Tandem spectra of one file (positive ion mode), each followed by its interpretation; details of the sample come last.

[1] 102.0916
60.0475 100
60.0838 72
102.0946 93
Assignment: Tentative composition C5H12NO+. It comes off at 7.5 min.

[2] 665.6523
252.2711 4
264.2686 42 C18H34N+
282.2803 6 C18H36NO+
530.5310 6
548.5406 100 C36H70NO2+
566.5507 36 C36H72NO3+ (C6H13N lost)
648.4469 10
665.6552 22 C42H85N2O3+ precursor
Assignment: Probably Cer 42:2;O2, C42H81NO3, as [M+NH4]+. Estimated probability 0.75. It comes off at 7.4 min.

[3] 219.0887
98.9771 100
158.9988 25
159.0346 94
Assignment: Likely metal adduct ion. Estimated probability 0.71. It comes off at 7.4 min.

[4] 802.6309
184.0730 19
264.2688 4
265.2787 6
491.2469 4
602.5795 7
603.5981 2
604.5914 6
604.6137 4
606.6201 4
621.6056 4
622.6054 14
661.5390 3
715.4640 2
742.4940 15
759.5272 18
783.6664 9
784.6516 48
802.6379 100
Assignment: Tentative composition C45H89NO8P+. It comes off at 7.7 min.

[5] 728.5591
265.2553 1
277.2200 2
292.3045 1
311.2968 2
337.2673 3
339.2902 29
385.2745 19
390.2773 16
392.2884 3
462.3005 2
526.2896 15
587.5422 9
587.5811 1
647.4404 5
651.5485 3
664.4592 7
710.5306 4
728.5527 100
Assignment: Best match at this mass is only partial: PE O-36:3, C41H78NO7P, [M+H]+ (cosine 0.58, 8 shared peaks). No confident formula. Mass differences fit C2H8NO4P to 587.5422. It comes off at 7.2 min.

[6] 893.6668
184.0730 9 C5H15NO4P+
651.5175 6
651.5363 4
652.5248 6 C35H75NO7P+
653.5556 6
792.5528 8 C45H79NO8P+
794.5493 8
794.5806 4
810.6004 100 C46H85NO8P+ (C5H9N lost)
833.5273 4
835.6082 9
893.6758 13 C51H94N2O8P+ precursor
Assignment: Tentative composition C51H94N2O8P+. It comes off at 6.9 min.

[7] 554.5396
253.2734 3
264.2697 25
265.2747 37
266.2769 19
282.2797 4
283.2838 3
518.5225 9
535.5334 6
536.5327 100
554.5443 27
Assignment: Tentative composition C35H70NO3+. What was isolated is the M+2 isotope of that ion. It comes off at 7.1 min.

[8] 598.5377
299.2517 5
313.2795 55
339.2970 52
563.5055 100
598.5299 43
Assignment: Likely formula C36H68O5 ([M+NH4]+, ion C36H72NO5+). It comes off at 7.7 min.

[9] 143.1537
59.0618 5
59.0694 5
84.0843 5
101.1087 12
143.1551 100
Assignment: Tentative composition C8H19N2+. A better scan would help confirm this. It comes off at 7.6 min.

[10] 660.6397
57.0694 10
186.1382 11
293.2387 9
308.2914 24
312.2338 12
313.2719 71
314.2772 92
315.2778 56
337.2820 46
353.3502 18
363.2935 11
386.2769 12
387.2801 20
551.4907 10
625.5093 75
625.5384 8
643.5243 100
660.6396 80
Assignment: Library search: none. No confident formula. Small ions: 57.0694 C4H9+. It comes off at 7.4 min.

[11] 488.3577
233.1893 10 C16H25O+
277.2151 21
359.2238 4
471.3016 7
471.3342 50 C26H47O7+ (NH3 lost)
488.3558 100 C26H50NO7+ precursor
Assignment: [M+NH4]+ of C26H46O7; best candidate, uncertain: CC(C)(C)CC(C)(C)c1ccc(OCCOCCOCCOCCOCCOCCO)cc1. A better scan would help confirm this. Estimated probability 0.68. It comes off at 7.5 min.
Ranked candidates for C26H46O7 [M+NH4]+: CC(C)(C)CC(C)(C)c1ccc(OCCOCCOCCOCCOCCOCCO)cc1 (0.68); something else (0.32)

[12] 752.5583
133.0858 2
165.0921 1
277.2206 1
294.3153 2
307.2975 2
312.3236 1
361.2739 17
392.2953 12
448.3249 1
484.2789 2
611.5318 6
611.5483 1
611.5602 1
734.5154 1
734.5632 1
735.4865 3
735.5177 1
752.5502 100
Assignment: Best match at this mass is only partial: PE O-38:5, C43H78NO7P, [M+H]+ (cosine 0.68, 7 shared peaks). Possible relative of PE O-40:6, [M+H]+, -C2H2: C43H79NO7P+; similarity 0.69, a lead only. Tentative formulas, best first: C41H80NNaO7P+ (score 0.15, explains 77%). It comes off at 7.3 min.

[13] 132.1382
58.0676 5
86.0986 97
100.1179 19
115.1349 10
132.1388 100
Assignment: Ion formula C7H18NO+; adduct and structure open. A better scan would help confirm this. Some main peaks are unassigned, so the spectrum may be mixed. It comes off at 7.7 min.

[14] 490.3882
83.0881 8
100.1119 32 C6H14N+
391.3002 7 C28H39O+ (C2H13NO3 lost)
473.3321 10
490.3889 100 C30H52NO4+ precursor
Assignment: Tentative composition C30H52NO4+. Estimated probability 0.84. It comes off at 7.8 min.

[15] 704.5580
151.1483 2 C11H19+
257.2467 3 C16H33O2+
282.2801 2 C18H36NO+
294.3139 4
307.3088 6
313.2733 39 C19H37O3+
392.2903 20
392.3220 2
436.2769 5
563.5428 18 C37H71O3+
704.5607 100 C39H79NO7P+ precursor
Assignment: Ion formula C39H79NO7P+; adduct and structure open. A better scan would help confirm this. Estimated probability 0.97. It comes off at 7.7 min.

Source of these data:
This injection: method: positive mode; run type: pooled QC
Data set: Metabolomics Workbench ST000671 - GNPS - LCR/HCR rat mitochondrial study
Keywords: Metabolomics Workbench, ST000671, MS analysis
